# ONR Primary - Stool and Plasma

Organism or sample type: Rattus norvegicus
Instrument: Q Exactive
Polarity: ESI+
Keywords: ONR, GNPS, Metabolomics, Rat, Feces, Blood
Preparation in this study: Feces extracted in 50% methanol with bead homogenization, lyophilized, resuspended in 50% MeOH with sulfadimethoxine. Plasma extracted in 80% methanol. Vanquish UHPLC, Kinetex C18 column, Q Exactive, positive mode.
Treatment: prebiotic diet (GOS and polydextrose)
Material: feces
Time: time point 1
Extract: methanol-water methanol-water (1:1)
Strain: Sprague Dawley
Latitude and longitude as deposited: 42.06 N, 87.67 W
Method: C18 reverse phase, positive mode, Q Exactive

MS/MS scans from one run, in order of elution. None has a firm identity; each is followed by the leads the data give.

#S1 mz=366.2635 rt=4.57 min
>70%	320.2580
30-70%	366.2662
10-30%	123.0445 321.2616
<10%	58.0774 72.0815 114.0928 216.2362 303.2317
Tentatively CCCCCCCCCCCCNC(Cc1ccc(O)c(O)c1)C(=O)O or a related isomer (C21H35NO4, [M+H]+).
Candidates for C21H35NO4 [M+H]+, with the chance of each: CCCCCCCCCCCCNC(Cc1ccc(O)c(O)c1)C(=O)O: 0.58 | something else: 0.42
Annotated peaks: 366.2662: C21H36NO4+ (precursor) | 320.2580: C20H34NO2+ (loss of CH2O2) | 303.2317: C20H31O2+ (loss of CH5NO2) | 123.0445: C7H7O2+ | 72.0815: C4H10N+

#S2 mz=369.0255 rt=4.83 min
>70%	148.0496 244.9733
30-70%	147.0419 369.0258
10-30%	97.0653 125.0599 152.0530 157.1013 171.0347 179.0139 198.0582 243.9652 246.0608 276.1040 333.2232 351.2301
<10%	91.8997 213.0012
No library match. No formula scored well. By mass alone: 157.1013 C12H13+, 125.0599 C7H9O2+, 97.0653 C6H9O+.

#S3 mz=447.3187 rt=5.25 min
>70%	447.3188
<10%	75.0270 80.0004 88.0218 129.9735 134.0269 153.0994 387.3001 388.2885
Tentative composition C24H44N2NaO4+.

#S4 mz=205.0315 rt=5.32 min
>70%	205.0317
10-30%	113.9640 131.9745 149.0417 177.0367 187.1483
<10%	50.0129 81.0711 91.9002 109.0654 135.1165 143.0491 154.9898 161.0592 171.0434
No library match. No formula scored well. Losses from the precursor: CO to 177.0367, H2S to 171.0434.

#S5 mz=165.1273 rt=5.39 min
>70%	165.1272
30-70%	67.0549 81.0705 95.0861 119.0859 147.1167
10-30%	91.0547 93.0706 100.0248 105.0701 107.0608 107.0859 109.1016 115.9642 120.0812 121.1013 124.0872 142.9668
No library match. Candidate ion formulas, none certain: C11H17O+ (70% of fragment height). If C11H17O+: main product ions: 147.1167 C11H15+, 121.1013 C9H13+, 119.0859 C9H11+, 109.1016 C8H13+, 107.0859 C8H11+, 105.0701 C8H9+, 95.0861 C7H11+, 93.0706 C7H9+, 91.0547 C7H7+, 81.0705 C6H9+, 67.0549 C5H7+. Losses from the precursor: H2O to 147.1167, C2H6O to 119.0859.

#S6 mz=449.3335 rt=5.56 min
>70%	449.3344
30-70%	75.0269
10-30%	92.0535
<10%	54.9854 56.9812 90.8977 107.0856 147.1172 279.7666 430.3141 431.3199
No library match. No formula scored well. By mass alone: 147.1172 C11H15+, 107.0856 C8H11+.
